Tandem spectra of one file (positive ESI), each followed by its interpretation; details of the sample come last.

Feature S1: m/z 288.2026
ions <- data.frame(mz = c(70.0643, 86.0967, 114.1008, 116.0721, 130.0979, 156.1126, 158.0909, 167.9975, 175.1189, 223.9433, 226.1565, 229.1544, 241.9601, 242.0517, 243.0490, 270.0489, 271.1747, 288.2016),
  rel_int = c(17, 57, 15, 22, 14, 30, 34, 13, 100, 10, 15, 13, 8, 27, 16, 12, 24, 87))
Mass differences fit NH3 to 271.1747. Peaks explained: 175.1189 C6H15N4O2+, 156.1126 C7H14N3O+, 86.0967 C5H12N+. [M+H]+ of C12H25N5O3; a weak lead is isoleucylarginine, CCC(C)C(N)C(=O)NC(CCCN=C(N)N)C(=O)O or something close to it. Class: Carboxylic acids and derivatives. Confidence 0.58. Elutes at 1.5 min.
Possible structures for C12H25N5O3 [M+H]+ (probability): isoleucylarginine, CCC(C)C(N)C(=O)NC(CCCN=C(N)N)C(=O)O (22%); LR dipeptide, CC(C)CC(N)C(=O)NC(CCCN=C(N)N)C(=O)O (18%); other (60%)

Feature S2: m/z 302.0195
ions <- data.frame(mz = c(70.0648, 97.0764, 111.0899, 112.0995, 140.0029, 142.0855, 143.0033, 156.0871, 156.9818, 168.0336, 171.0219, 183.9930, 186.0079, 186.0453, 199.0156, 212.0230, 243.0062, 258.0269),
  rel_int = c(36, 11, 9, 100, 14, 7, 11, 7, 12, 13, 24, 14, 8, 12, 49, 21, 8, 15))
By mass alone: 97.0764 C5H9N2+, 70.0648 C4H8N+. Formula: undetermined. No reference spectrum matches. Elutes at 1.2 min.

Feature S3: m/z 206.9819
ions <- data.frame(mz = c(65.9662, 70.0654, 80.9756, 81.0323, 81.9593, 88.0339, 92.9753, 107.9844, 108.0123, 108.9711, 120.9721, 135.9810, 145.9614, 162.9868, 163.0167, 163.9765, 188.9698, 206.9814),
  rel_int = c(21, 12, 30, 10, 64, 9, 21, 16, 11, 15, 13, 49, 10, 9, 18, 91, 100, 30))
Mass differences fit HNCO to 163.9765. Formula: undetermined. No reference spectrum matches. Elutes at 1.4 min.

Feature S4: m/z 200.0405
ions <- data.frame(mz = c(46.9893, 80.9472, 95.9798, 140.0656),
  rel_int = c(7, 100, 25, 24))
Reads as inorganic or metal-containing ion. Confidence 0.65. Elutes at 0.7 min.

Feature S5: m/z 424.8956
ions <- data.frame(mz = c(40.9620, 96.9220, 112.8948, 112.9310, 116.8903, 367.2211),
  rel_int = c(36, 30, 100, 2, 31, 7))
Reads as inorganic or metal-containing ion. Confidence 0.65. Elutes at 0.7 min.

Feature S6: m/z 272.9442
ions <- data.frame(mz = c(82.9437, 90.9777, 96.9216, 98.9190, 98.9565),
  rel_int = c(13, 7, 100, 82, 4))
Reads as inorganic or metal-containing ion. Confidence 0.80. Elutes at 0.6 min.

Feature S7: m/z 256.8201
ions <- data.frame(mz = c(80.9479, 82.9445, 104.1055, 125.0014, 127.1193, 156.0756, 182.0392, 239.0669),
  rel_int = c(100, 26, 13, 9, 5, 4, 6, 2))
Reads as inorganic or metal-containing ion. Confidence 0.80. Elutes at 0.7 min.

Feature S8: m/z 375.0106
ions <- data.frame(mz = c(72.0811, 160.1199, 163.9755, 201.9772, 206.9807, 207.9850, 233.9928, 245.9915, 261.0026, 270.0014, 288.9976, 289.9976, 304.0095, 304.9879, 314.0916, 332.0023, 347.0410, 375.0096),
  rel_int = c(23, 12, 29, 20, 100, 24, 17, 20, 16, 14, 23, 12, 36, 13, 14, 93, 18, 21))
By mass alone: 72.0811 C4H10N+. Tentative formulas, best first: C16H11N2O5S2+, score 0.19. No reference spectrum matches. Elutes at 1.4 min.

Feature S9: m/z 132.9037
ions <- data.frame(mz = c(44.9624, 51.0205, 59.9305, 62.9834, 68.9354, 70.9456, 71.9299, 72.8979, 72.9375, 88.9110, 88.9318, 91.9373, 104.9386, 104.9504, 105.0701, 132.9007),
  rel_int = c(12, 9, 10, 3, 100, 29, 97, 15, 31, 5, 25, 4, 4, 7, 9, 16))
Reads as inorganic or metal-containing ion. Confidence 0.65. Elutes at 0.5 min.

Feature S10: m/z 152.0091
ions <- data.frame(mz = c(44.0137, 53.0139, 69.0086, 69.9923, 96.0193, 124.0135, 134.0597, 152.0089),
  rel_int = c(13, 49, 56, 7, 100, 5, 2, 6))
Main product ions: 96.0193 C3H2N3O+, 69.9923 C2NO2+, 69.0086 C2HN2O+, 53.0139 C2HN2+. Ion C5H2N3O3+, likely [M+H]+ of C5HN3O3; structure open. Confidence 0.74. Elutes at 1.4 min.

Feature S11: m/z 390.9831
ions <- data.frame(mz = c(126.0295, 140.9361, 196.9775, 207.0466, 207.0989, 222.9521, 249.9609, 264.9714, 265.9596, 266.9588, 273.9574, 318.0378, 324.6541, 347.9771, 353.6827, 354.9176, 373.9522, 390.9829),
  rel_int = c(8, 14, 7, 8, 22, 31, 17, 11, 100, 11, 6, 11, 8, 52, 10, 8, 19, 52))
Reads as inorganic or metal-containing ion. Confidence 0.65. Elutes at 1.4 min.

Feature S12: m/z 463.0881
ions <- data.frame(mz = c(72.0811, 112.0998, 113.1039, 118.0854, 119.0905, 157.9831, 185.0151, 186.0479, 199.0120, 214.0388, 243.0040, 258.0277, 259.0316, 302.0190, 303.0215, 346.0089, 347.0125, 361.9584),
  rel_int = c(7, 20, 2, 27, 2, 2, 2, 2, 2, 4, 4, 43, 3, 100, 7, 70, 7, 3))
By mass alone: 118.0854 C5H12NO2+, 72.0811 C4H10N+. Formula: undetermined. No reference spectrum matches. Elutes at 1.0 min.

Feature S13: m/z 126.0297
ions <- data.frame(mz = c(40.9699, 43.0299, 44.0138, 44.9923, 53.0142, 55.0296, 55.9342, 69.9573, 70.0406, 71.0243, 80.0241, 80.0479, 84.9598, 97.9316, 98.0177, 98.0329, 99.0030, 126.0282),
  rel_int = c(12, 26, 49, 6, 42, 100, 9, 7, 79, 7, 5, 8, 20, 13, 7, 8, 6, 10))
Ion formula probably C4H4N3O2+. This spectrum alone may not be enough to confirm it. Confidence 0.84. Elutes at 1.4 min.
Possible structures for C4H3N3O2 [M+H]+ (probability): 5-iminopyrimidine-2,4-dione, N=C1C=NC(=O)NC1=O (8%); NC1=NC(=O)C(=O)N=C1 (in silico) (3%); other (89%)

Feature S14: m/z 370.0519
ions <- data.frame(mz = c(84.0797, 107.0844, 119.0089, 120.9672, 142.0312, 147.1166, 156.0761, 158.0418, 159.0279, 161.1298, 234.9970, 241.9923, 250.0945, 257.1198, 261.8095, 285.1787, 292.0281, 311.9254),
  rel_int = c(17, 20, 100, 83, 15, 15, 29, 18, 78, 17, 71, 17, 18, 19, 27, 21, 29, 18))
Fragment formulas: 158.0418 C4H9NNaO4+, 156.0761 C6H10N3O2+, 119.0089 C2H3N2O4+, 84.0797 C5H10N+. Composition C10H14N5NaO7P+; not identified further. Elutes at 1.3 min.

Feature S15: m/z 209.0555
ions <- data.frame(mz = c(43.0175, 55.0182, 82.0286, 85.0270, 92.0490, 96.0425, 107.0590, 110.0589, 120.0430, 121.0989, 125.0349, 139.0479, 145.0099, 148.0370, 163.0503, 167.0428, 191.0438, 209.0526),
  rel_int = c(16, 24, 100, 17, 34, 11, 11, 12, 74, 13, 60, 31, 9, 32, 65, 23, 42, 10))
Mass differences fit H2O to 191.0438, CH2O2 to 163.0503. Ion formula probably C9H9N2O4+. Another ion of the same compound would help confirm this. Confidence 0.74. Elutes at 1.2 min.

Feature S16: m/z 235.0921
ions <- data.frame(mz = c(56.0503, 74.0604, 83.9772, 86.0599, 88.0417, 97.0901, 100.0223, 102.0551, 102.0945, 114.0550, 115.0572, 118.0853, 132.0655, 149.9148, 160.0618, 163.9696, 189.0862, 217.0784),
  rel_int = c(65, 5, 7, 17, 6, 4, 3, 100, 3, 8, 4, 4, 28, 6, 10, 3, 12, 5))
Mass differences fit CH2O2 to 189.0862. Main product ions: 102.0551 C4H8NO2+, 56.0503 C3H6N+. [M+H]+ of C8H14N2O6; a weak lead is Ethylenediaminetriacetic acid, O=C(O)CNCCN(CC(=O)O)CC(=O)O or something close to it. Confidence 0.51. Elutes at 1.0 min.
Possible structures for C8H14N2O6 [M+H]+ (probability): Ethylenediaminetriacetic acid, O=C(O)CNCCN(CC(=O)O)CC(=O)O (40%); other (60%)

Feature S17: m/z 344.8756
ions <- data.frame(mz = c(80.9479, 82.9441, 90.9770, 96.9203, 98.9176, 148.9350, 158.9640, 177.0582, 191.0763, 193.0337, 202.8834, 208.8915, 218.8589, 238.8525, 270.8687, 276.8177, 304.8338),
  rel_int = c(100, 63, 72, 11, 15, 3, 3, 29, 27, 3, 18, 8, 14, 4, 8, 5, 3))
Reads as inorganic or metal-containing ion. Confidence 0.80. Elutes at 0.6 min.

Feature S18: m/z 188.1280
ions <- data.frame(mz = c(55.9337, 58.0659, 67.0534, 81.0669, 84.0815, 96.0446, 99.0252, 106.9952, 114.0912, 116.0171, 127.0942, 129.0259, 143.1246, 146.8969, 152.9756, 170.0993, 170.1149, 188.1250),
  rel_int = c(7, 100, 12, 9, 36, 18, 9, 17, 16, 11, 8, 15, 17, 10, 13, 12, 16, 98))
By mass alone: 114.0912 C6H12NO+, 67.0534 C5H7+. Formula: undetermined. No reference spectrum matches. Elutes at 1.1 min.

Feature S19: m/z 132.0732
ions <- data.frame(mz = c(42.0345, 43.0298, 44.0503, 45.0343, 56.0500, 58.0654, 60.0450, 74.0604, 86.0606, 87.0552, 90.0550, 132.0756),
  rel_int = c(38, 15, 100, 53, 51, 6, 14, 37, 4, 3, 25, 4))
By mass alone: 58.0654 C3H8N+, 56.0500 C3H6N+. Formula: undetermined. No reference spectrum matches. Elutes at 0.8 min.

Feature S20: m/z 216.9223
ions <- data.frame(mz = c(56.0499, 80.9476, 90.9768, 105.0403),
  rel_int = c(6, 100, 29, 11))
Reads as inorganic or metal-containing ion. Confidence 0.65. Elutes at 0.7 min.

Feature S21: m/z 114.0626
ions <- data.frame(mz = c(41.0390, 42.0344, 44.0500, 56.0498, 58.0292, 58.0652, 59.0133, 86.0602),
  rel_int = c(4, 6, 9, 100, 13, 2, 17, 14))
By mass alone: 44.0500 C2H6N+. Formula: undetermined. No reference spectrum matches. Elutes at 0.8 min.

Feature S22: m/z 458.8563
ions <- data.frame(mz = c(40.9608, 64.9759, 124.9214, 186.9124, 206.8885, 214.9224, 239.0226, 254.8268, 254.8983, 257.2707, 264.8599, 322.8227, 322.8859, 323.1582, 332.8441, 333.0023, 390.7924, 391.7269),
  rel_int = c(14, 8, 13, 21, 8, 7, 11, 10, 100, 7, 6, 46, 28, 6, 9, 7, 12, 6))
Reads as inorganic or metal-containing ion. Confidence 0.65. Elutes at 0.6 min.

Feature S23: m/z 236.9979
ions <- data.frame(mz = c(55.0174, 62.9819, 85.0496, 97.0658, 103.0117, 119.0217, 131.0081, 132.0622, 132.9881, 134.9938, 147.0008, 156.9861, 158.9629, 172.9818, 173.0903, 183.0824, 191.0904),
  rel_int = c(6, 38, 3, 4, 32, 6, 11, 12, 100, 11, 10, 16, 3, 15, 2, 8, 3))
Reads as inorganic or metal-containing ion. Confidence 0.80. Elutes at 1.1 min.

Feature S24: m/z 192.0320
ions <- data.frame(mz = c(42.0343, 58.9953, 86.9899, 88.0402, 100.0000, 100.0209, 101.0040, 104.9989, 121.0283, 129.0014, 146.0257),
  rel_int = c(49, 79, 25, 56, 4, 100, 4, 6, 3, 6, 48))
Mass differences fit CH2O2 to 146.0257. Peaks explained: 146.0257 C5H8NO2S+, 100.0209 C4H6NS+, 58.9953 C2H3S+, 42.0343 C2H4N+. Tentatively 2-methyl-1,3-thiazolidine-2,4-dicarboxylic acid, CC1(C(=O)O)NC(C(=O)O)CS1 (C6H9NO4S, [M+H]+). Confidence 0.59. Elutes at 0.9 min.
Possible structures for C6H9NO4S [M+H]+ (probability): 2-methyl-1,3-thiazolidine-2,4-dicarboxylic acid, CC1(C(=O)O)NC(C(=O)O)CS1 (59%); 2-(carboxymethyl)-1,3-thiazolidine-4-carboxylic acid, O=C(O)CC1NC(C(=O)O)CS1 (6%); thiomorpholine-3,5-dicarboxylic acid, O=C(O)C1CSCC(C(=O)O)N1 (6%); thiomorpholine-2,5-dicarboxylic acid, O=C(O)C1CSC(C(=O)O)CN1 (5%); 2-methyl-1,3-thiazolidine-2,5-dicarboxylic acid, CC1(C(=O)O)NCC(C(=O)O)S1 (4%); other (20%)

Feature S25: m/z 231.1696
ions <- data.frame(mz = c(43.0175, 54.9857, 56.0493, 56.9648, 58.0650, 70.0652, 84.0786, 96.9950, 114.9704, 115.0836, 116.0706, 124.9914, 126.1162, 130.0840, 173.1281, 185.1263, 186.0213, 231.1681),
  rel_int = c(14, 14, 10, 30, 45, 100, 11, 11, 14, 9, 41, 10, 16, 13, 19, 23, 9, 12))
Main product ions: 116.0706 C5H10NO2+, 70.0652 C4H8N+, 58.0650 C3H8N+. Ion C11H23N2O3+, likely [M+H]+ of C11H22N2O3; structure open. Confidence 0.82. Elutes at 1.1 min.

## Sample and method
Organism or sample type: Homo sapiens
Mass spectrometer: 6545 Q-TOF LC/MS
Run details: method: reversed-phase LC; dose: 5 uL injection
Data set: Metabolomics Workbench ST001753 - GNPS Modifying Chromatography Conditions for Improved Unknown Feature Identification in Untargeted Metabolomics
